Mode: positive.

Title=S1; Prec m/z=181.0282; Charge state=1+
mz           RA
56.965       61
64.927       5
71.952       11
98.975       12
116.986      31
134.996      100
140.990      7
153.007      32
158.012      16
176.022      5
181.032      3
Reads as calcium adduct ion (CaC6H9N2O2+). Confidence 0.56. It comes off at 0.6 min.

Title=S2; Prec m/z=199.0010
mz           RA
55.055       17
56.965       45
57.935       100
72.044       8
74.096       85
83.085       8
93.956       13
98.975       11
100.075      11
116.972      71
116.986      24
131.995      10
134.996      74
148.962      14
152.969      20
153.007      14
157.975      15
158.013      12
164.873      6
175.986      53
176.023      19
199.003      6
Reads as inorganic or metal-containing ion. Confidence 0.80. It comes off at 0.8 min.

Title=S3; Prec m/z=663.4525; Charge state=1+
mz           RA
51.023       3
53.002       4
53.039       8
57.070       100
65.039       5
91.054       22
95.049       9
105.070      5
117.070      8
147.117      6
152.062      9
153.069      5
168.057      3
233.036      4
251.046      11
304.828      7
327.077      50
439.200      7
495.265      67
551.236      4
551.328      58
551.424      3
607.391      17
Neutral losses: C4H8 to 607.391. Fragments with one fitting formula: 147.117 C11H15+, 117.070 C9H9+, 105.070 C8H9+, 95.049 C6H7O+, 91.054 C7H7+, 57.070 C4H9+, 53.039 C4H5+. Possible markers: 91.054 (benzyl or tropylium). Formula candidates: C42H64O4P+ (score 0.51, explains 83%). If right, neutral C42H63O4P, [M+H]+. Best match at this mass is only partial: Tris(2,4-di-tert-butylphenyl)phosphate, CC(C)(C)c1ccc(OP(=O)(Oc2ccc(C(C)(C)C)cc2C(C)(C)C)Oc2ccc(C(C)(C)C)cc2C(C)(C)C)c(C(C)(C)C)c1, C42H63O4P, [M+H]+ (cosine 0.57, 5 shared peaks). It comes off at 0.8 min.

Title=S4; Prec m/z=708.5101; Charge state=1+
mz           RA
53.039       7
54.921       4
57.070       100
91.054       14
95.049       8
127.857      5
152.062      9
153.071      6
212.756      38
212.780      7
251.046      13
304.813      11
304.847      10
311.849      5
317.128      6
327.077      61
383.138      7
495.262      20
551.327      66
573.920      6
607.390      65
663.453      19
Neutral losses: C2H7N to 663.453. Fragments with one fitting formula: 95.049 C6H7O+, 91.054 C7H7+, 57.070 C4H9+, 53.039 C4H5+. No formula scored well. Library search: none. It comes off at 0.8 min.

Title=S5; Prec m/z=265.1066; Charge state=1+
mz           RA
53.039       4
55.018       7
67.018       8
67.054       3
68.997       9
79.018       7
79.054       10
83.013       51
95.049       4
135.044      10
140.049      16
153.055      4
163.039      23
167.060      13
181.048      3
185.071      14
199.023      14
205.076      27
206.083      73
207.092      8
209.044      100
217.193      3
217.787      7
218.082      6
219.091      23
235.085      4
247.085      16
Neutral losses: C4H8 to 209.044. Ion formula probably C14H17O5+. It comes off at 1.0 min.

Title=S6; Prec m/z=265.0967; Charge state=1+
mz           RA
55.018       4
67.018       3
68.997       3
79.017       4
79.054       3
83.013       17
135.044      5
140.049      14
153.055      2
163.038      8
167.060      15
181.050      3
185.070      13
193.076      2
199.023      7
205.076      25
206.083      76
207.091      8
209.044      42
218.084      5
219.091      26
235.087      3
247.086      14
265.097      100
Neutral losses: H2O to 247.086, CH2O2 to 219.091, C2H4O2 to 205.076. [M+H]+ of C16H12N2O2, probably Perlolyrine, OCc1ccc(-c2nccc3c2[nH]c2ccccc23)o1. Confidence 0.73. It comes off at 1.0 min.
Structure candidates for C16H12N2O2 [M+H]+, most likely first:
  Perlolyrine, OCc1ccc(-c2nccc3c2[nH]c2ccccc23)o1 73%
  [2-(9H-pyrido[3,4-b]indol-1-yl)furan-3-yl]methanol, OCc1ccoc1-c1nccc2c1[nH]c1ccccc12 3%
  none of these 24%

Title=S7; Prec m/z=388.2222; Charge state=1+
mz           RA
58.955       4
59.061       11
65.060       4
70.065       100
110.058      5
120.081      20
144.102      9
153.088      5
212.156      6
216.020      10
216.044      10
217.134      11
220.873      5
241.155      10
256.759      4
C21H30N3O4+; most likely C21H29N3O4 as [M+H]+. No structure assigned. Confidence 0.89. It comes off at 1.1 min.
Structure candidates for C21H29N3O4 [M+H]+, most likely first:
  CCOC(=O)C1CCCN1C(=O)C(Cc1ccccc1)NC(=O)C1CCCN1 (in silico) 15%
  CCOC(=O)C(Cc1ccccc1)NC(=O)C1CCCN1C(=O)C1CCCN1 (in silico) 4%
  none of these 81%

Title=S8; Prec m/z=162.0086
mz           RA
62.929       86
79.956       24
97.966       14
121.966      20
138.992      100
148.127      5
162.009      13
Reads as inorganic or metal-containing ion. Confidence 0.80. It comes off at 1.1 min.

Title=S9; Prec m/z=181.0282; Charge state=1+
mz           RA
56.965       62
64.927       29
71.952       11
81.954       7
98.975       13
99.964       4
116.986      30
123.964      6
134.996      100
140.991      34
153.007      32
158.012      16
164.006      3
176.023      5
Reads as calcium adduct ion (CaC6H9N2O2+). Confidence 0.56. It comes off at 1.2 min.

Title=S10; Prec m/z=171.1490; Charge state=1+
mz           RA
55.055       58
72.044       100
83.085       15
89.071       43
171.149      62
[M+H]+ of C9H18N2O, probably 3-Cyclohexyl-1,1-dimethylurea, CN(C)C(=O)NC1CCCCC1. Confidence 0.71. It comes off at 1.2 min.
Structure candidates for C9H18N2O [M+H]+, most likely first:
  3-Cyclohexyl-1,1-dimethylurea, CN(C)C(=O)NC1CCCCC1 71%
  none of these 29%

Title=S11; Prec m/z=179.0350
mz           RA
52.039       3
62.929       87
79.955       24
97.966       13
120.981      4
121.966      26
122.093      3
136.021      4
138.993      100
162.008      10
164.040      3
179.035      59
Reads as inorganic or metal-containing ion. Confidence 0.80. It comes off at 1.4 min.

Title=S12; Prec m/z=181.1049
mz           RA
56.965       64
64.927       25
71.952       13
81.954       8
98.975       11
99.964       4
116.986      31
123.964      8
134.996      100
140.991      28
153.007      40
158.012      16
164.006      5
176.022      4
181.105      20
The ion is C10H14NO2+. The selected precursor is its M+1 isotope peak. It comes off at 1.4 min.

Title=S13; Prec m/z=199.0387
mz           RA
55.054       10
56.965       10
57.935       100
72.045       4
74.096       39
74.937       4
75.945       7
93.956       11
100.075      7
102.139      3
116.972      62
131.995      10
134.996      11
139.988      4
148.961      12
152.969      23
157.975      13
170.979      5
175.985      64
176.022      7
Reads as inorganic or metal-containing ion. Confidence 0.80. It comes off at 1.4 min.

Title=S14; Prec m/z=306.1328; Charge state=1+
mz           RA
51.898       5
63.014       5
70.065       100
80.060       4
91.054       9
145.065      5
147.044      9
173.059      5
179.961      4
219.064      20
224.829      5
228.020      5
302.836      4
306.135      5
Fragments with one fitting formula: 91.054 C7H7+, 70.065 C4H8N+. Possible markers: 70.065 (proline immonium). Formula candidates: C16H20NO5+ (score 0.82, explains 57%). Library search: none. It comes off at 1.4 min.

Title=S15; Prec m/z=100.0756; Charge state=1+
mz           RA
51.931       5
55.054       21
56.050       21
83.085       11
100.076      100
Neutral losses: CH3NO to 55.054. The ion is C5H10NO+. Confidence 1.00. It comes off at 1.4 min.
Structure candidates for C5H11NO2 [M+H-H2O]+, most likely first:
  5-aminopentanoate, NCCCCC(=O)O 27%
  none of these 73%

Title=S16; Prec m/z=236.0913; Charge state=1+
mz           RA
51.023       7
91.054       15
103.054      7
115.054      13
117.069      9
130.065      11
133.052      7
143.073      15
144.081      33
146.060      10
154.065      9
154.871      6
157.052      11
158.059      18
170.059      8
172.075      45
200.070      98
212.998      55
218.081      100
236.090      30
Neutral losses: H2O to 218.081, 2 H2O to 200.070, CH2O2 + H2O to 172.075. C12H14NO4+; most likely C12H13NO4 as [M+H]+. No structure assigned. Confidence 0.74. It comes off at 1.5 min.

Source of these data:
Acquired on: Q Exactive
Study design: Beer samples from 29 beers were analyzed in replicates by untargeted LC-MS metabolomics as part of a course. This run is a pooled MS2 quality control sample in positive mode.
Sample: method: positive mode, MS2; run type: pooled QC
Title: "BeerOmics" Cold Spring Harbor metabolomics course
Keywords: beeromics, beer
